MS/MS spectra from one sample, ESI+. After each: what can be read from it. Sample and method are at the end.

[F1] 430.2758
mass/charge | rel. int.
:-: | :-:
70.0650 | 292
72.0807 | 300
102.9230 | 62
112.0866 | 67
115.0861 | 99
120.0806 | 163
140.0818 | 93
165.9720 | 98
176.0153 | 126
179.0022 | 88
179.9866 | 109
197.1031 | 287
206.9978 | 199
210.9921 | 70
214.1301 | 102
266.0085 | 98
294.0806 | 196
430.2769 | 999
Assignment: Low-mass fragments fit 140.0818 C6H10N3O+, 120.0806 C8H10N+, 115.0861 C5H11N2O+, 112.0866 C5H10N3+, 72.0807 C4H10N+, 70.0650 C4H8N+. RT = 1.4 min

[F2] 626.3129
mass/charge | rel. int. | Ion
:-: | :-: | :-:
70.0651 | 999 | C4H8N+
72.0805 | 39 | 
84.0809 | 45 | C5H10N+
101.8887 | 35 | 
127.0864 | 127 | C6H11N2O+
129.1022 | 48 | C6H13N2O+
134.8967 | 32 | 
155.0808 | 175 | C7H11N2O2+
171.1127 | 39 | 
181.0976 | 44 | C9H13N2O2+
182.8808 | 29 | 
185.0916 | 56 | C8H13N2O3+
204.0867 | 47 | C8H14NO5+
274.1397 | 45 | 
335.1718 | 43 | C16H23N4O4+
546.5881 | 39 | 
626.3116 | 186 | precursor
Assignment: Ion C27H44N7O10+, likely [M+H]+ of C27H43N7O10; structure open. Likely class: Polypeptides. A better scan would help confirm this. RT = 3.3 min

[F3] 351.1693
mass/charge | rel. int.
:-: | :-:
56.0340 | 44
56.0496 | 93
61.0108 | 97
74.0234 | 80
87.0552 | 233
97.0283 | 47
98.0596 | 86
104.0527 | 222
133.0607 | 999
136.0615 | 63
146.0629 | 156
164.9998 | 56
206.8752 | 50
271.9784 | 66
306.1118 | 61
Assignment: Low-mass fragments fit 136.0615 C5H6N5+, 98.0596 C5H8NO+, 87.0552 C3H7N2O+, 74.0234 C2H4NO2+, 56.0496 C3H6N+. Formula candidates: C13H27N4O5S+ 0.30; C21H23N2O3+ 0.19. RT = 2.0 min

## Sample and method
Organism or sample type: Mus musculus
MS platform: Q Exactive
Preparation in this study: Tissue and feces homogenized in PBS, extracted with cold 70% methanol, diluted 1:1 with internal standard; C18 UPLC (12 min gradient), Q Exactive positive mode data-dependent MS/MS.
Sample: genotype: wild type; extract: 70% methanol; material: liver
Project: BAAT knockout mouse metabolome
